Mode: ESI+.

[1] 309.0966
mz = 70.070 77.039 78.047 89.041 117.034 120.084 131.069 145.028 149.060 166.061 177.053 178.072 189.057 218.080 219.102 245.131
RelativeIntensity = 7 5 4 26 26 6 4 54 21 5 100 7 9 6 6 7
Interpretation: Ion formula C15H17O7+; adduct and structure open. Possibly formed in the source. Observed at 5.9 min.

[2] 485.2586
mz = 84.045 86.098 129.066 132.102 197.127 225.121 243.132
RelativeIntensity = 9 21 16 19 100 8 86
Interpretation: Tentative composition C22H37N4O8+. Class: Carboxylic acids and derivatives. Estimated probability 0.90. Observed at 5.8 min.
Fragment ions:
243.132 C6H19N4O6+
197.127 C10H17N2O2+
132.102 C6H14NO2+
129.066 C5H9N2O2+
84.045 C4H6NO+

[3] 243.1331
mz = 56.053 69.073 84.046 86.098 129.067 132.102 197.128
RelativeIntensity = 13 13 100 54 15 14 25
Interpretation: Tentative composition C11H19N2O4+. Another ion of the same compound would help confirm this. Much of the strong signal is not assigned to this ion. Observed at 5.8 min.

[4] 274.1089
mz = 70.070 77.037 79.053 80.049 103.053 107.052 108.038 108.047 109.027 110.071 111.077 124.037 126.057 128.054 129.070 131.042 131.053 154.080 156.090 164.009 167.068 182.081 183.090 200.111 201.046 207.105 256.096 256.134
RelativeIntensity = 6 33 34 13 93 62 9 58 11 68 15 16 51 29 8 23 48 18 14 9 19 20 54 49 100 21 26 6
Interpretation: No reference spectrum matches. Formula: undetermined. Losses from the precursor: C2H2O3 to 200.111. By mass alone: 129.070 C10H9+, 110.071 C5H8N3+, 80.049 C5H6N+. Observed at 5.9 min.

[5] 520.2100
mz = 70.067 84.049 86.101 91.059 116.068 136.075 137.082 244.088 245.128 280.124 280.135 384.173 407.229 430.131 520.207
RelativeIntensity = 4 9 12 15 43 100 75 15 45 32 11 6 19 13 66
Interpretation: Ion C24H31N4O9+, likely [M+H]+ of C24H30N4O9; structure open. The selected precursor is its M+1 isotope peak. Estimated probability 0.84. Observed at 6.0 min.

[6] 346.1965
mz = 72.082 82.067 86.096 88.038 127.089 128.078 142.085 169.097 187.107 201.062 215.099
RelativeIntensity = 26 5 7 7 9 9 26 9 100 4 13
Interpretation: Tentatively Asp-Val-Leu, CC(C)CC(NC(=O)C(NC(=O)C(N)CC(=O)O)C(C)C)C(=O)O or a related isomer (C15H27N3O6, [M+H]+). Class: Polypeptides. Estimated probability 0.50. Observed at 6.0 min.
Fragment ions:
187.107 C8H15N2O3+
169.097 C8H13N2O2+
142.085 C7H12NO2+
86.096 C5H12N+
72.082 C4H10N+
Possible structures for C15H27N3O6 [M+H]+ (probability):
Asp-Val-Leu, CC(C)CC(NC(=O)C(NC(=O)C(N)CC(=O)O)C(C)C)C(=O)O (15%)
Asp-Val-Ile, CCC(C)C(NC(=O)C(NC(=O)C(N)CC(=O)O)C(C)C)C(=O)O (12%)
something else (73%)

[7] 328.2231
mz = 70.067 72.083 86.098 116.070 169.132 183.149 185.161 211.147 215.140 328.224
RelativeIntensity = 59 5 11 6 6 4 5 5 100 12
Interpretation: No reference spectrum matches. Formula: undetermined. By mass alone: 116.070 C5H10NO2+, 86.098 C5H12N+. Observed at 5.9 min.

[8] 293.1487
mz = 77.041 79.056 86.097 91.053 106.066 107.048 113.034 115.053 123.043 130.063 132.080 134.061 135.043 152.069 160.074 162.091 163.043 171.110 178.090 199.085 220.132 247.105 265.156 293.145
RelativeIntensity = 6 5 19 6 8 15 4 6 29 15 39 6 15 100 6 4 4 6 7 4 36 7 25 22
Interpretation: Ion C15H21N2O4+, likely [M+H]+ of C15H20N2O4; structure open. Estimated probability 0.87. Observed at 5.8 min.
Fragment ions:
265.156 C14H21N2O3+ loss of CO
162.091 C10H12NO+
135.043 C8H7O2+
134.061 C8H8NO+
132.080 C9H10N+
123.043 C7H7O2+
115.053 C9H7+
113.034 C4H5N2O2+
107.048 C7H7O+
106.066 C7H8N+
91.053 C7H7+
86.097 C5H12N+

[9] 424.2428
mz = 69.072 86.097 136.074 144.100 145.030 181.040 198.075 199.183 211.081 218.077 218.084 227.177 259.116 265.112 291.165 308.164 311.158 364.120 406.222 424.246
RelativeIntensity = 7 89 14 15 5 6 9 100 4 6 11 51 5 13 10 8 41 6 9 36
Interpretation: Ion C21H34N3O6+, likely [M+H]+ of C21H33N3O6; structure open. Estimated probability 0.87. Observed at 5.9 min.
Fragment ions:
424.246 C21H34N3O6+ (precursor)
311.158 C15H23N2O5+
308.164 C20H22NO2+
227.177 C12H23N2O2+
218.084 C15H10N2+•
218.077 C7H12N3O5+
86.097 C5H12N+

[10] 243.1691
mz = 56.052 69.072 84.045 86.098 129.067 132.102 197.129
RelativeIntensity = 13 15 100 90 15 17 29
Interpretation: Tentative composition C12H23N2O3+. Class: Carboxylic acids and derivatives. Estimated probability 0.83. Observed at 5.9 min.
Fragment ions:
197.129 C10H17N2O2+ loss of C2H6O
132.102 C6H14NO2+
86.098 C5H12N+
84.045 C4H6NO+

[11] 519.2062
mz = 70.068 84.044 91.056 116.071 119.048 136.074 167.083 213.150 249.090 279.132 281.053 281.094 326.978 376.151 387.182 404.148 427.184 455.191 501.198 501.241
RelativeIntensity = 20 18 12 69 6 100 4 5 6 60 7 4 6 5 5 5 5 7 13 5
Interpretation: Ion C24H31N4O9+, likely [M+H]+ of C24H30N4O9; structure open. Estimated probability 0.88. Observed at 5.9 min.
Fragment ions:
501.198 C24H29N4O8+ loss of H2O
455.191 C23H27N4O6+ loss of CH2O2 + H2O
376.151 C18H22N3O6+
281.094 C16H13N2O3+
281.053 C10H9N4O6+
167.083 C8H11N2O2+
116.071 C5H10NO2+
84.044 C4H6NO+
Possible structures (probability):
O=C(O)CCC(NC(=O)C1CCC(=O)N1)C(=O)NC(Cc1ccc(O)cc1)C(=O)N1CCCC1C(=O)O as [M+H]+ (in silico) (9%)
NC(CCC(=O)O)C(=O)NC(CCC(=O)O)C(=O)NC(Cc1ccc(O)cc1)C(=O)N1CCCC1C(=O)O as [M+H-H2O]+ (in silico) (3%)
something else (88%)

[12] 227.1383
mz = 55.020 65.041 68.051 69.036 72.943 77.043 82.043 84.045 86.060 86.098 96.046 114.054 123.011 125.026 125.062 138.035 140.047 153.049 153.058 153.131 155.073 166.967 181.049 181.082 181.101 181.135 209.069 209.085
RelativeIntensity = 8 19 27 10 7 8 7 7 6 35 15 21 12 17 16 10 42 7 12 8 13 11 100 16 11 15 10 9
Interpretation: Tentative composition C11H19N2O3+. Much of the strong signal is not assigned to this ion. Observed at 5.9 min.

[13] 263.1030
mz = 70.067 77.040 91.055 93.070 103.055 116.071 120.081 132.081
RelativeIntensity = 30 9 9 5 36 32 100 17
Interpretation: Tentative composition C13H15N2O4+. Estimated probability 0.61. Observed at 5.9 min.
Fragment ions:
132.081 C9H10N+
120.081 C8H10N+
116.071 C5H10NO2+
103.055 C8H7+
93.070 C7H9+
91.055 C7H7+
77.040 C6H5+
Possible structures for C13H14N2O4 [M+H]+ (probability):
O=C(O)CC1NC(=O)C(Cc2ccccc2)NC1=O (6%)
2-(3-benzyl-2,5-dioxopiperazin-1-yl)acetic acid, O=C(O)CN1CC(=O)NC(Cc2ccccc2)C1=O (5%)
something else (89%)

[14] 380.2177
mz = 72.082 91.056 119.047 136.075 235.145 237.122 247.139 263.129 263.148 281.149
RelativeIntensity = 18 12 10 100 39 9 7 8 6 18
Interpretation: Tentatively Tyr-Val-Val, CC(C)C(NC(=O)C(NC(=O)C(N)Cc1ccc(O)cc1)C(C)C)C(=O)O or a related isomer (C19H29N3O5, [M+H]+). Estimated probability 0.51. Observed at 5.8 min.
Fragment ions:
281.149 C14H21N2O4+ loss of C5H9NO
263.129 C15H19O4+
237.122 C12H17N2O3+
235.145 C13H19N2O2+
136.075 C8H10NO+
Possible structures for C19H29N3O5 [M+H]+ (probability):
Tyr-Val-Val, CC(C)C(NC(=O)C(NC(=O)C(N)Cc1ccc(O)cc1)C(C)C)C(=O)O (24%)
something else (76%)

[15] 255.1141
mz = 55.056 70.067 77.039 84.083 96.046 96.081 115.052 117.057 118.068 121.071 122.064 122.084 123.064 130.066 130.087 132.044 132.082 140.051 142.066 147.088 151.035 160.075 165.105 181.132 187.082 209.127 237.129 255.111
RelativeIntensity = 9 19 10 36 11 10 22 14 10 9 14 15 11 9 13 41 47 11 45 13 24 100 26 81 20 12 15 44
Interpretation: Tentative composition C15H15N2O2+. This scan alone may not settle the call. Observed at 5.9 min.

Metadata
Source given for the study: vinegar
Instrument: Agilent 5977B,  TripleTOF5600
Material: commercial vinegar
Title: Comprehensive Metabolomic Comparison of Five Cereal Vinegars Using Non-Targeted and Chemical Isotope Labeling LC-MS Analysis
Keywords: GC-MS, LC-MS
